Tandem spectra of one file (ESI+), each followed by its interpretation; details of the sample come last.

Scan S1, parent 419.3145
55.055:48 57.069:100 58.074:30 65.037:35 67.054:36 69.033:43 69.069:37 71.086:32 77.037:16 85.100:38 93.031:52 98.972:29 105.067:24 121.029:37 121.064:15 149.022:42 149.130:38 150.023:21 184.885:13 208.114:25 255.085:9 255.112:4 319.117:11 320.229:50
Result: Tentatively Diisononyl phthalate, CC(C)CCCCCCOC(=O)c1ccccc1C(=O)OCCCCCCC(C)C or a related isomer (C26H42O4, [M+H]+). Class: Benzene and substituted derivatives. RT 1162 s.
Possible structures for C26H42O4 [M+H]+ (probability): Diisononyl phthalate, CC(C)CCCCCCOC(=O)c1ccccc1C(=O)OCCCCCCC(C)C (0.56) | bis(3,3,5-trimethylhexyl) benzene-1,2-dicarboxylate, CC(C)CC(C)(C)CCOC(=O)c1ccccc1C(=O)OCCC(C)(C)CC(C)C (0.04) | CC(C)CCCCCCCOC(=O)c1ccccc1C(=O)OCCCCCC(C)C (0.04) | not listed (0.36)
Peak formulas, by exact mass: 55.055 C4H7+ | 57.069 C4H9+ | 67.054 C5H7+ | 69.033 C4H5O+ | 69.069 C5H9+ | 71.086 C5H11+ | 85.100 C6H13+ | 121.029 C7H5O2+ | 121.064 C8H9O+ | 149.022 C8H5O3+

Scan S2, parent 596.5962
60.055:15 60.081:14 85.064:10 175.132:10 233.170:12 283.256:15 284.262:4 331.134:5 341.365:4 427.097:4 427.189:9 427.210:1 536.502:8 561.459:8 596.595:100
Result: Best ion formula, uncertain: C38H78NO3+. This scan alone may not settle the call. RT 1163 s.

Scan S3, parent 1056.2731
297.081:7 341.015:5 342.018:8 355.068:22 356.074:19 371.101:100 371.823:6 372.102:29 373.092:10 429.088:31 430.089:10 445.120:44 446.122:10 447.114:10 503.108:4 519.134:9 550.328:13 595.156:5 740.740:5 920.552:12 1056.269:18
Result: Likely siloxane background ion. This scan alone may not settle the call. RT 1165 s.

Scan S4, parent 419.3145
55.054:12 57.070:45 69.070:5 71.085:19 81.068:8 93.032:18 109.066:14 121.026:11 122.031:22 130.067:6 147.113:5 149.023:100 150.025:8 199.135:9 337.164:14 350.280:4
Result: Likely formula C26H42O4 ([M+H]+, ion C26H43O4+). Class: Benzene and substituted derivatives. This scan alone may not settle the call. RT 1167 s.
Possible structures for C26H42O4 [M+H]+ (probability): Diisononyl phthalate, CC(C)CCCCCCOC(=O)c1ccccc1C(=O)OCCCCCCC(C)C (0.10) | CC(C)CCCCCCCCOC(=O)c1ccccc1C(=O)OCCCCC(C)C (0.06) | Octyl decyl phthalate, CCCCCCCCCCOC(=O)c1ccccc1C(=O)OCCCCCCCC (0.05) | Dinonyl phthalate, CCCCCCCCCOC(=O)c1ccccc1C(=O)OCCCCCCCCC (0.03) | not listed (0.76)
Peak formulas, by exact mass: 55.054 C4H7+ | 57.070 C4H9+ | 69.070 C5H9+ | 71.085 C5H11+ | 149.023 C8H5O3+

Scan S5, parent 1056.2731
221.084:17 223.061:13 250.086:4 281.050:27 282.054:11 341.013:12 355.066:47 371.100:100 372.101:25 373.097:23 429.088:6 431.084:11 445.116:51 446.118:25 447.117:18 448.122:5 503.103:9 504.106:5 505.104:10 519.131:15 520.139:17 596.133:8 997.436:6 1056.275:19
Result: Likely siloxane background ion. This scan alone may not settle the call. RT 1167 s.

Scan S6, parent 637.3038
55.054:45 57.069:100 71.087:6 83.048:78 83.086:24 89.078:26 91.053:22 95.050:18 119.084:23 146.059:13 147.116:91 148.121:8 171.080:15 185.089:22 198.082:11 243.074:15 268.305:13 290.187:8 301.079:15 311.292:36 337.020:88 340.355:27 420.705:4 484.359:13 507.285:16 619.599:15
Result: Small ions: 147.116 C11H15+, 91.053 C7H7+, 83.086 C6H11+, 57.069 C4H9+, 55.054 C4H7+. RT 1167 s.

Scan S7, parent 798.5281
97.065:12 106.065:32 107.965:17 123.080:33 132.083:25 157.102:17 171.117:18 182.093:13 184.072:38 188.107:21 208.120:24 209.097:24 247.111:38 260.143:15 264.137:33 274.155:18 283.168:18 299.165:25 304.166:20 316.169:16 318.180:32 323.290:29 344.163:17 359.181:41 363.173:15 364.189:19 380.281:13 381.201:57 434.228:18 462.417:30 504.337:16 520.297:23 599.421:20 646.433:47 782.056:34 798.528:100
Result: Small ions: 171.117 C13H15+, 157.102 C12H13+, 106.065 C7H8N+. RT 1168 s.

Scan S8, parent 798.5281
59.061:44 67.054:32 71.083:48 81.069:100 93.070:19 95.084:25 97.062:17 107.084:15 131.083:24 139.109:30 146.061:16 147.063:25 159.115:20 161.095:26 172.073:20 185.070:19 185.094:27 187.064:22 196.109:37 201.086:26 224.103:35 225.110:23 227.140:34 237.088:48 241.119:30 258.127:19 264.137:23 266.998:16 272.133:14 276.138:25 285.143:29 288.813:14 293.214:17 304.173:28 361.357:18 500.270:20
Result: Best ion formula, uncertain: C43H77NO10P+. RT 1168 s.
Peak formulas, by exact mass: 67.054 C5H7+ | 81.069 C6H9+ | 93.070 C7H9+ | 95.084 C7H11+ | 172.073 C4H15NO4P+ | 185.094 C6H18O4P+ | 187.064 C11H9NO2+• | 196.109 C7H19NO3P+ | 224.103 C8H19NO4P+ | 227.140 C9H24O4P+ | 237.088 C9H18O5P+ | 241.119 C9H22O5P+ | 258.127 C19H16N+ | 276.138 C19H18NO+ | 293.214 C21H27N+• | 304.173 C14H26NO6+

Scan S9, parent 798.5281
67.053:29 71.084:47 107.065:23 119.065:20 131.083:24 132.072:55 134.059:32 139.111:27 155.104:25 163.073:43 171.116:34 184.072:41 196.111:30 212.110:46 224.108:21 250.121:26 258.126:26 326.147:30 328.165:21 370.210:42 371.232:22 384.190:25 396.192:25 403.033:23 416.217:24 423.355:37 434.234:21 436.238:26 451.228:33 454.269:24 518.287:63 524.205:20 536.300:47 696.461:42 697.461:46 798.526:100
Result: Small ions: 171.116 C13H15+. RT 1170 s.

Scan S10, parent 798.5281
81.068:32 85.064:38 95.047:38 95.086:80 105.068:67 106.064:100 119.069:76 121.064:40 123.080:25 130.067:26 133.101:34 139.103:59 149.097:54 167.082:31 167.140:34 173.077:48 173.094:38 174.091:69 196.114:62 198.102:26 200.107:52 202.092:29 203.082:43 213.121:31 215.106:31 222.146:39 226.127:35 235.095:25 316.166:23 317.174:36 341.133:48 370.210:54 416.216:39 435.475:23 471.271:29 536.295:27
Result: Best ion formula, uncertain: C43H77NO10P+. RT 1170 s.
Peak formulas, by exact mass: 85.064 C5H9O+ | 95.086 C7H11+ | 121.064 C8H9O+ | 123.080 C8H11O+ | 133.101 C10H13+ | 149.097 C10H13O+ | 167.082 C6H16O3P+ | 174.091 C11H12NO+ | 200.107 C13H14NO+ | 203.082 C9H16O3P+ | 215.106 C14H15O2+ | 235.095 C13H15O4+ | 316.166 C15H27NO4P+ | 317.174 C19H25O4+ | 341.133 C27H17+ | 471.271 C21H44O9P+ | 536.295 C25H47NO9P+

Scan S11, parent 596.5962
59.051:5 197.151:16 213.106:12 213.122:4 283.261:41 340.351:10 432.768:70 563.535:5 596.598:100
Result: Best ion formula, uncertain: C38H78NO3+. This scan alone may not settle the call. RT 1170 s.

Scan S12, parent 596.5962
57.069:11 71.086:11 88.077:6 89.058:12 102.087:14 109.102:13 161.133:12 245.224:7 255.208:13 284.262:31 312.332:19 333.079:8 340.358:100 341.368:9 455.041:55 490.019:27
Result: Best ion formula, uncertain: C38H78NO3+. RT 1170 s.

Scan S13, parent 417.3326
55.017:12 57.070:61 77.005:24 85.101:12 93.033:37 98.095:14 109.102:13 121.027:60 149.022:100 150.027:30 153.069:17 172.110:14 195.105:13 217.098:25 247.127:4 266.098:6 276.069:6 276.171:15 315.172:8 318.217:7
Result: Small ions: 109.102 C8H13+, 85.101 C6H13+, 57.070 C4H9+, 55.017 C3H3O+. RT 1171 s.

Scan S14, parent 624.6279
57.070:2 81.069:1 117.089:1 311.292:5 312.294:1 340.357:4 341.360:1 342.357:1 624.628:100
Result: Best ion formula, uncertain: C40H82NO3+. This scan alone may not settle the call. RT 1171 s.
Peak formulas, by exact mass: 57.070 C4H9+ | 81.069 C6H9+ | 340.357 C22H46NO+ | 624.628 C40H82NO3+ precursor

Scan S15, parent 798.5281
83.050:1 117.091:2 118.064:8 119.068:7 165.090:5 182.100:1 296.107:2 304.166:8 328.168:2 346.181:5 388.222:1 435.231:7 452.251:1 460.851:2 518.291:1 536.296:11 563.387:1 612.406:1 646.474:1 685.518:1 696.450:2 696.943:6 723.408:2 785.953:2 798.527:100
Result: Small ions: 117.091 C6H13O2+, 83.050 C5H7O+. RT 1171 s.

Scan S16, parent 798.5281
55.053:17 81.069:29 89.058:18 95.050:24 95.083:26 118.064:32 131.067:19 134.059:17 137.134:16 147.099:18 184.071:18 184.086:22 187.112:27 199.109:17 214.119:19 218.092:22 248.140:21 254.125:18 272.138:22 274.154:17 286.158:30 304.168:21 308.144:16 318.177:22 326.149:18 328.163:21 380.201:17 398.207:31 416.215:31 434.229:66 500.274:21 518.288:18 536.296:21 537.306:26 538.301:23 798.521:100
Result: Small ions: 95.050 C6H7O+, 81.069 C6H9+. RT 1171 s.

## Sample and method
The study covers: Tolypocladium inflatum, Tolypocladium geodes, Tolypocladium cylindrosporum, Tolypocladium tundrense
Acquired on: 6545 Q-TOF LC/MS
Preparation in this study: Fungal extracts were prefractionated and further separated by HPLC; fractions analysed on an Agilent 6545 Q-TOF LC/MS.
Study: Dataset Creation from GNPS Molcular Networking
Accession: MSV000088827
